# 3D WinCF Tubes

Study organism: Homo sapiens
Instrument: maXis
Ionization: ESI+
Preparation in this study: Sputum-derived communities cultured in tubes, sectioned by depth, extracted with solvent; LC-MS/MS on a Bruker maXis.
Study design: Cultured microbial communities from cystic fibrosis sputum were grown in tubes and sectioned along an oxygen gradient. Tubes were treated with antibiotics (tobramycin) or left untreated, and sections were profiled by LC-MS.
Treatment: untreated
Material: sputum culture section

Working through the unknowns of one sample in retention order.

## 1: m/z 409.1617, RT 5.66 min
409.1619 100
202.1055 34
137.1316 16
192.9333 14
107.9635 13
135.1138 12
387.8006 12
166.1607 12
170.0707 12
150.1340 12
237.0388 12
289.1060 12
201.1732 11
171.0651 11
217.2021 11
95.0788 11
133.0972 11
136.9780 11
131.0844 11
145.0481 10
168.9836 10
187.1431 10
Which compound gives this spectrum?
Best ion formula, uncertain: C22H26NaO6+. A better scan would help confirm this.

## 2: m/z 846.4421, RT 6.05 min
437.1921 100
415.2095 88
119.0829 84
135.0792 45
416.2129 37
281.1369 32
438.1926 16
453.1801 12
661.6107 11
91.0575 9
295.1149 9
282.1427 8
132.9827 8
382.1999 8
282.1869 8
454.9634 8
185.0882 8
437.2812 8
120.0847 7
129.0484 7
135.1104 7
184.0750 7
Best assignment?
Best ion formula, uncertain: C48H64NO12+. This ion alone may not settle the call. Confidence 0.69.
Peak assignments: 135.0792 C9H11O+; 281.1369 C15H21O5+; 295.1149 C15H19O6+; 382.1999 C23H28NO4+; 415.2095 C24H31O6+; 437.2812 C32H37O+; 453.1801 C33H25O2+

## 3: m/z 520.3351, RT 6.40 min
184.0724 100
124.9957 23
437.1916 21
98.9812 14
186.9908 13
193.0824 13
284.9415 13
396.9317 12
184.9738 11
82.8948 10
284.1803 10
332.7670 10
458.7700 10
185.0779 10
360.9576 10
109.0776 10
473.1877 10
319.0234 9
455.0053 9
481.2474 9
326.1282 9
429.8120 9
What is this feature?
Best ion formula, uncertain: C26H51NO7P+. A better scan would help confirm this.

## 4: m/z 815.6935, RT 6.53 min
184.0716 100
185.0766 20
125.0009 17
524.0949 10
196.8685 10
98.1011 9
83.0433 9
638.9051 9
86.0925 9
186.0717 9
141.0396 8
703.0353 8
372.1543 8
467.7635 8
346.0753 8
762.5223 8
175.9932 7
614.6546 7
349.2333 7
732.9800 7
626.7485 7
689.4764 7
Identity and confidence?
Best ion formula, uncertain: C47H96N2O6P+. Confidence 0.65.
Peak assignments: 614.6546 C43H84N+

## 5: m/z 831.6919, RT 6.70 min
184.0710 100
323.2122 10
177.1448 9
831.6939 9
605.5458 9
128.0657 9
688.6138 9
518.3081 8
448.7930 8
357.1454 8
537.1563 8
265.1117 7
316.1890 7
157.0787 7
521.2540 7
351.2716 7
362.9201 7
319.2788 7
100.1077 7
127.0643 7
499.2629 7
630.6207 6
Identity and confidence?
A weak lead: SM 42:1;O3, C47H95N2O7P, [M+H]+. Confidence 0.58.

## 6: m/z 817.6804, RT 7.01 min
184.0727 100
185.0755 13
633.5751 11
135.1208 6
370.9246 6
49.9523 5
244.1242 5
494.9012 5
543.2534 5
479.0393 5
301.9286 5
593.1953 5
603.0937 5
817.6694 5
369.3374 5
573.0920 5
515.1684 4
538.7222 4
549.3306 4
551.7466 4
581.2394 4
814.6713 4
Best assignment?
Best ion formula, uncertain: C46H94N2O7P+. Confidence 0.75.

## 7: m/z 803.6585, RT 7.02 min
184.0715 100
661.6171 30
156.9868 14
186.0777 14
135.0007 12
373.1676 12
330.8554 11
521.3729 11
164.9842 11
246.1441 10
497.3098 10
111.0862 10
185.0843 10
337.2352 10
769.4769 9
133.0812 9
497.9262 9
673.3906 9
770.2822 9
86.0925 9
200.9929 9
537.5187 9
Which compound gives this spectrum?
Best ion formula, uncertain: C45H92N2O7P+.
Peak assignments: 200.9929 C7H6O5P+; 337.2352 C20H33O4+; 521.3729 C26H54N2O6P+

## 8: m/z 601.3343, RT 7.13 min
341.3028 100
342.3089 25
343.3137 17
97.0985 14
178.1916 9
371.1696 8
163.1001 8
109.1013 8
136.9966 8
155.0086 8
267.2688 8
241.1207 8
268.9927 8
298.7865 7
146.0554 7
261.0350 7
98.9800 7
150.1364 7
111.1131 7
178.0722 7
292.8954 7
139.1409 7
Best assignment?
A weak lead: LPI 18:0, C27H53O12P, [M+H]+. Confidence 0.63.
Peak assignments: 109.1013 C8H13+; 155.0086 C3H8O5P+; 261.0350 C6H14O9P+; 267.2688 C18H35O+; 341.3028 C21H41O3+

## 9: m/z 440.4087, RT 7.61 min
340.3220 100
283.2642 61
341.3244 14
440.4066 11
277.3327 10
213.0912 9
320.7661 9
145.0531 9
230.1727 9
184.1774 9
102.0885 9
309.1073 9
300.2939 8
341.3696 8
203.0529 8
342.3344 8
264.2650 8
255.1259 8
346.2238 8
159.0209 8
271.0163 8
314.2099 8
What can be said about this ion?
Likely formula C27H53NO3 ([M+H]+, ion C27H54NO3+). A better scan would help confirm this. Confidence 0.90.
Peak assignments: 230.1727 C12H24NO3+; 283.2642 C18H35O2+; 340.3220 C21H42NO2+; 342.3344 C21H44NO2+ (C6H10O lost); 440.4066 C27H54NO3+ (precursor)
Chance of each structure for C27H53NO3 [M+H]+: CCCCCCCCCCCCCCCC(=O)OCCN1C(C)(C)CC(O)CC1(C)C (in silico), p=19%; something else, p=81%

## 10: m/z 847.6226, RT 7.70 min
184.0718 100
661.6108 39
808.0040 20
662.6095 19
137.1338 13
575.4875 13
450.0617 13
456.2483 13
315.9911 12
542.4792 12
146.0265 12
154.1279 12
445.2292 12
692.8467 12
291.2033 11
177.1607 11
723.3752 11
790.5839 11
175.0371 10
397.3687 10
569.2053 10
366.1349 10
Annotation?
A weak lead: PS 40:1, C46H88NO10P, [M+H]+. The selected precursor is its M+1 isotope peak. Confidence 0.63.

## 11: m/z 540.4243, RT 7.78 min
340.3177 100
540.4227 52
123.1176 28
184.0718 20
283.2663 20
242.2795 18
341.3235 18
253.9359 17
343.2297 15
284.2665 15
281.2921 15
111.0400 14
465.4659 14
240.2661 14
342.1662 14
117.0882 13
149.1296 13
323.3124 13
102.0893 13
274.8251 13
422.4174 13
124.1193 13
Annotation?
Best ion formula, uncertain: C31H58NO6+. A better scan would help confirm this.

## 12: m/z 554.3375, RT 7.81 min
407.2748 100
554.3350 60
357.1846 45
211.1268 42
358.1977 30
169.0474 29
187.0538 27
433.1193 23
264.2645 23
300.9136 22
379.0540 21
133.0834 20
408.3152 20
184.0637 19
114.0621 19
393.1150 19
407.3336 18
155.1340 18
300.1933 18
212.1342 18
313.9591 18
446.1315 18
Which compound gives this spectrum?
Best ion formula, uncertain: C28H50NaO9+. The selected precursor is its M+1 isotope peak.

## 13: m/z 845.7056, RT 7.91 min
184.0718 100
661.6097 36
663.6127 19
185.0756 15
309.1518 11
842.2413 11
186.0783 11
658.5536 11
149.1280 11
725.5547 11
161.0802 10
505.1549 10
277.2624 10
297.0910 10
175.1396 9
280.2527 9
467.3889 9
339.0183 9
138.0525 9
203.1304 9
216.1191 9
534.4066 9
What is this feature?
A weak lead: PC O-40:2, C48H94NO7P, [M+NH4]+. A better scan would help confirm this. Confidence 0.67.
Peak assignments: 149.1280 C6H17N2O2+; 161.0802 C7H13O4+

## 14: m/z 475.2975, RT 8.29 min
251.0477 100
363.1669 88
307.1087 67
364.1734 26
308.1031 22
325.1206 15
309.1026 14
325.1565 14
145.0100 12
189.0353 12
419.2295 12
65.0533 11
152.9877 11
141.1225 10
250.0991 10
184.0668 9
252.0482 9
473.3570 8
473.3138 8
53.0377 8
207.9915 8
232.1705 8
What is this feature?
Best ion formula, uncertain: C28H44O4P+.

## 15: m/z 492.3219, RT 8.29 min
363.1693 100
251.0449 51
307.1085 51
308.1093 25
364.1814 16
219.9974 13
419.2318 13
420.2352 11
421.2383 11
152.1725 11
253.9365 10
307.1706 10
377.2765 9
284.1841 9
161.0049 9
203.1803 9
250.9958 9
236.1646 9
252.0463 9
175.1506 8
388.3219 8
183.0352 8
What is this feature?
Best ion formula, uncertain: C30H42N3O3+. Confidence 0.62.
Peak assignments: 203.1803 C15H23+; 236.1646 C14H22NO2+; 307.1085 C18H15N2O3+; 307.1706 C21H23O2+; 363.1693 C22H23N2O3+; 377.2765 C22H37N2O3+; 419.2318 C26H31N2O3+ (C4H11N lost)

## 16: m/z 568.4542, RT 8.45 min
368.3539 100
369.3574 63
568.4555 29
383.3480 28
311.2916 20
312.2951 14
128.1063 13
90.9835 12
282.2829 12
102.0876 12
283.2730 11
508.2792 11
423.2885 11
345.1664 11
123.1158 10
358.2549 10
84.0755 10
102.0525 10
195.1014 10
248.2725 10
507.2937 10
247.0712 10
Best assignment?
Best ion formula, uncertain: C33H62NO6+. A better scan would help confirm this. Confidence 0.80.
Peak assignments: 123.1158 C9H15+; 128.1063 C7H14NO+; 195.1014 C11H15O3+; 311.2916 C20H39O2+; 358.2549 C19H36NO5+; 368.3539 C23H46NO2+; 383.3480 C24H47O3+; 568.4555 C33H62NO6+ (precursor)

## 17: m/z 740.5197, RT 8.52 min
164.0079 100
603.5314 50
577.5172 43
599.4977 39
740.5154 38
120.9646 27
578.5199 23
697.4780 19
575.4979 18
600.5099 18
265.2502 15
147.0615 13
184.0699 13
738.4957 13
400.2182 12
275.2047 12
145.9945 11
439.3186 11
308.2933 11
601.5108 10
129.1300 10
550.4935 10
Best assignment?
Best ion formula, uncertain: C39H76NNaO8P+. Class: Glycerophospholipids. Confidence 0.75.
Peak assignments: 164.0079 C2H8NNaO4P+; 439.3186 C22H48O6P+; 599.4977 C37H68NaO4+; 603.5314 C37H72NaO4+; 697.4780 C37H71NaO8P+ (C2H5N lost); 740.5154 C39H76NNaO8P+ (precursor)

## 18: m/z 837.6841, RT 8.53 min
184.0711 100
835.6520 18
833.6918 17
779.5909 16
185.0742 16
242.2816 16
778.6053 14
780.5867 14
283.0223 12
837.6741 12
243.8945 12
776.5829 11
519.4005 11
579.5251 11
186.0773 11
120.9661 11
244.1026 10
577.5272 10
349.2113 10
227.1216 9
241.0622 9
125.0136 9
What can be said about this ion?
Likely formula C49H93N2O6P ([M+H]+, ion C49H94N2O6P+). Much of the strong signal is not assigned to this ion.

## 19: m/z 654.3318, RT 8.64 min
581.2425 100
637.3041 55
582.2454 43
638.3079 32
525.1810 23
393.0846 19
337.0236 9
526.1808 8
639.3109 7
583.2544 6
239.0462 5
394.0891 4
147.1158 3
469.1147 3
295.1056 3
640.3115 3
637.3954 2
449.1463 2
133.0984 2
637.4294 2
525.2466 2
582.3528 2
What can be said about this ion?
Best ion formula, uncertain: C33H54NO8P2+. This spectrum alone may not be enough to confirm it. Confidence 0.57.
Peak assignments: 239.0462 C11H12O4P+; 393.0846 C15H23O8P2+; 525.1810 C25H35O8P2+; 581.2425 C29H43O8P2+ (C4H11N lost); 583.2544 C29H45O8P2+ (C4H9N lost); 637.3041 C33H51O8P2+ (NH3 lost)
Chance of each structure for C33H50O8P2 [M+NH4]+: CC(C)(C)c1ccc(OP2(=O)OCC3(CO2)COP(=O)(Oc2ccc(C(C)(C)C)cc2C(C)(C)C)OC3)c(C(C)(C)C)c1, p=30%; something else, p=70%

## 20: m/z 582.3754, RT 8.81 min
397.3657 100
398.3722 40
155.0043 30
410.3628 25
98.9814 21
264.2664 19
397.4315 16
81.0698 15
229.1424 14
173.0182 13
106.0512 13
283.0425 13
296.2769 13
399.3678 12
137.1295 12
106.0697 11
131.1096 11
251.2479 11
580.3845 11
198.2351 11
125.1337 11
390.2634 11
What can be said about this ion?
Probably LPS 22:0, C28H56NO9P, as [M+H]+. Confidence 0.79.
Peak assignments: 81.0698 C6H9+; 229.1424 C12H21O4+; 264.2664 C18H34N+; 397.3657 C25H49O3+; 410.3628 C25H48NO3+

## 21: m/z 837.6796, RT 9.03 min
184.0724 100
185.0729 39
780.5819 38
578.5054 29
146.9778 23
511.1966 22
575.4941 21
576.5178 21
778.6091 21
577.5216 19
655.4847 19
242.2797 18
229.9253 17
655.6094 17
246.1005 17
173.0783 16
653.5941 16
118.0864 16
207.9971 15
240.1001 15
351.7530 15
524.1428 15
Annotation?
Best ion formula, uncertain: C49H94N2O6P+. A better scan would help confirm this.

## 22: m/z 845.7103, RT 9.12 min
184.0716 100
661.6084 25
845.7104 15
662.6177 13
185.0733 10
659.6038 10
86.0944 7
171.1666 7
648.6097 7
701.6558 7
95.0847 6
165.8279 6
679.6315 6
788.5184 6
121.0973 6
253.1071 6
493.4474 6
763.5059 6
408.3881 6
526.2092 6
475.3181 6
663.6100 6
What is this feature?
Probably PC O-40:2, C48H94NO7P, as [M+NH4]+. Confidence 0.75.
Peak assignments: 95.0847 C7H11+; 121.0973 C4H13N2O2+; 475.3181 C25H48O6P+; 648.6097 C45H78NO+; 845.7104 C48H98N2O7P+ (precursor)
